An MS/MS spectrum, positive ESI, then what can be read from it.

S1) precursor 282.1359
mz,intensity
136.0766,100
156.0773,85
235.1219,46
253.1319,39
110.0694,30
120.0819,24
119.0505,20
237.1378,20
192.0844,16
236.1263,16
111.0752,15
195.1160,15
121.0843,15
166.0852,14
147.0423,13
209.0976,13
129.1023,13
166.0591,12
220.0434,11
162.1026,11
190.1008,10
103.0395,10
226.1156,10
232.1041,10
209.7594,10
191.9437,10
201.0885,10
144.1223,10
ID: C14H20NO5+; most likely C14H19NO5 as [M+H]+. No structure assigned. Eluted at 177 s.

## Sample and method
Organism: Homo sapiens
Instrument: maXis
Preparation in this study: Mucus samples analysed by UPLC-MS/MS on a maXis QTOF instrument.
Sample metadata: material: sinus mucus
Study: CF sinusitis samples
Tags: cystic fibrosis, sinusitis, sputum
MassIVE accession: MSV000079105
